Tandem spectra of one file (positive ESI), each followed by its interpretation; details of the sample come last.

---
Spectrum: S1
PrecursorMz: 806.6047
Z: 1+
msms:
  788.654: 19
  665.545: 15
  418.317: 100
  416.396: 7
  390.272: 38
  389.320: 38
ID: Tentative composition C47H85NO7P+. Retention 60.6 min.

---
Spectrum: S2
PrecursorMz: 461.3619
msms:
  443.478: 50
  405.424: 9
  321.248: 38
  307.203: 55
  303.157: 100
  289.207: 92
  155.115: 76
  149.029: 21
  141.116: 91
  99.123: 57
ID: Composition C29H49O4+; not identified further. A better scan would help confirm this. Some main peaks are unassigned, so the spectrum may be mixed. Retention 60.7 min.

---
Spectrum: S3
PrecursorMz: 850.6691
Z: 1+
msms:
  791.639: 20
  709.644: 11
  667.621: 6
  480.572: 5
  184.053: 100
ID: Tentative composition C50H93NO7P+. Retention 60.7 min.

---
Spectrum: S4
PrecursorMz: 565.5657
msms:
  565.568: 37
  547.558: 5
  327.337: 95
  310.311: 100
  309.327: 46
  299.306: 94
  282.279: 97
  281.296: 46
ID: Likely N-[2-(hexadecanoylamino)ethyl]octadecanamide, CCCCCCCCCCCCCCCCCC(=O)NCCNC(=O)CCCCCCCCCCCCCCC or a close isomer (C36H72N2O2, [M+H]+). Likely class: Fatty Acyls. Retention 60.8 min.
Peak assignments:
- 565.568 C36H73N2O2+ (precursor)
- 547.558 C36H71N2O+ loss of H2O
- 327.337 C20H43N2O+
- 310.311 C20H40NO+
- 309.327 C20H41N2+
- 299.306 C18H39N2O+
- 282.279 C18H36NO+
- 281.296 C18H37N2+
Structure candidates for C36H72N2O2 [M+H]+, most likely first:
- N-[2-(hexadecanoylamino)ethyl]octadecanamide, CCCCCCCCCCCCCCCCCC(=O)NCCNC(=O)CCCCCCCCCCCCCCC, p=73%
- other, p=27%

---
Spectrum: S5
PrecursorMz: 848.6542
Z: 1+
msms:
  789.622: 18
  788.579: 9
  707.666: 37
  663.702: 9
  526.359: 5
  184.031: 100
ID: Tentative composition C50H91NO7P+. A better scan would help confirm this. Retention 60.8 min.

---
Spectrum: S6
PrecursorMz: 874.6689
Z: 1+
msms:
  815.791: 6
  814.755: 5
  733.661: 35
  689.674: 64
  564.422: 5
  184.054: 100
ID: Tentative composition C52H93NO7P+. A better scan would help confirm this. Some main peaks are unassigned, so the spectrum may be mixed. Retention 60.9 min.

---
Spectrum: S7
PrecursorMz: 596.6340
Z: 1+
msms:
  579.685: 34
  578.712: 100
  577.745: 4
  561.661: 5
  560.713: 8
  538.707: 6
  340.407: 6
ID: Tentative composition C39H82NO2+. Retention 60.9 min.

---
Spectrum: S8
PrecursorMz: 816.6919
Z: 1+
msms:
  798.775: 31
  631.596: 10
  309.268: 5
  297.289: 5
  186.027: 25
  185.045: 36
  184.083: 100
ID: Tentative composition C46H95N3O6P+. A better scan would help confirm this. Retention 61.0 min.

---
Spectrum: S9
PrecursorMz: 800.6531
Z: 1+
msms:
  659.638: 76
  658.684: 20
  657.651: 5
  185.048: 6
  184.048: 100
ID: Tentative composition C46H91NO7P+. A better scan would help confirm this. Retention 61.0 min.

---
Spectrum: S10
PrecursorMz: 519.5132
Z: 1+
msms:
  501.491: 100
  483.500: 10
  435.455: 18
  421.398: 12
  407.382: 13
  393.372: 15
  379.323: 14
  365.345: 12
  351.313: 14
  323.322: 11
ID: Tentative composition C35H67O2+. A better scan would help confirm this. Some main peaks are unassigned, so the spectrum may be mixed. Retention 61.0 min.

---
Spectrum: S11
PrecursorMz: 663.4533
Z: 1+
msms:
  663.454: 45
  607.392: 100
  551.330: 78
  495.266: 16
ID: [M+H]+ of C42H63O4P, probably Tris(2,4-di-tert-butylphenyl)phosphate, CC(C)(C)c1ccc(OP(=O)(Oc2ccc(C(C)(C)C)cc2C(C)(C)C)Oc2ccc(C(C)(C)C)cc2C(C)(C)C)c(C(C)(C)C)c1. Likely class: Organic phosphoric acids and derivatives. Retention 61.0 min.
Peak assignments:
- 663.454 C42H64O4P+ (precursor)
- 607.392 C38H56O4P+ loss of C4H8
- 551.330 C34H48O4P+ loss of C8H16
- 495.266 C30H40O4P+ loss of C12H24
Structure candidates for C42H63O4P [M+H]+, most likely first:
- Tris(2,4-di-tert-butylphenyl)phosphate, CC(C)(C)c1ccc(OP(=O)(Oc2ccc(C(C)(C)C)cc2C(C)(C)C)Oc2ccc(C(C)(C)C)cc2C(C)(C)C)c(C(C)(C)C)c1, p=78%
- other, p=22%

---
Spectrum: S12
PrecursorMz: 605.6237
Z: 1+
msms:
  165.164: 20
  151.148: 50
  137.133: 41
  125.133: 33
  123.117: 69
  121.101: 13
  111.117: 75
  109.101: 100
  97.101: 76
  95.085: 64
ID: Tentative composition C41H81O2+. Retention 61.3 min.
Peak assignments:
- 165.164 C12H21+
- 151.148 C11H19+
- 137.133 C10H17+
- 125.133 C9H17+
- 123.117 C9H15+
- 121.101 C9H13+
- 111.117 C8H15+
- 109.101 C8H13+
- 97.101 C7H13+
- 95.085 C7H11+

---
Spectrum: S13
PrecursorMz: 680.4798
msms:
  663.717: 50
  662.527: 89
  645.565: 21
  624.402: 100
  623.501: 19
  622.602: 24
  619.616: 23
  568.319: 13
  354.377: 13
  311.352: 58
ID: Tentative composition C42H67NO4P+. This ion alone may not settle the call. Some main peaks are unassigned, so the spectrum may be mixed. Retention 61.3 min.

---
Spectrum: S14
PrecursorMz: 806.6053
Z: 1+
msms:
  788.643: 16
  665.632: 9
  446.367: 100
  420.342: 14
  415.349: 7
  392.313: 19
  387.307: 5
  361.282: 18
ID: A weak lead: PE 42:4, C47H86NO8P, [M+H-H2O]+. Retention 61.7 min.

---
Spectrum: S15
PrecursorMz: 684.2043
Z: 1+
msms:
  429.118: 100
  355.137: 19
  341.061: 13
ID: Likely siloxane background ion. A better scan would help confirm this. Retention 61.7 min.

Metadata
Sample origin: Homo sapiens
Mass spectrometer: LTQ Orbitrap Velos
Study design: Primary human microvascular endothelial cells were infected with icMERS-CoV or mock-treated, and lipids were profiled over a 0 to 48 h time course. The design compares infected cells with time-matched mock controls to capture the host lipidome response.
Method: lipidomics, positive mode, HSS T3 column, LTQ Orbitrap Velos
Extract: MPLEx chloroform phase (lipids)
Treatment: mock infection
Time: 24 h
Material: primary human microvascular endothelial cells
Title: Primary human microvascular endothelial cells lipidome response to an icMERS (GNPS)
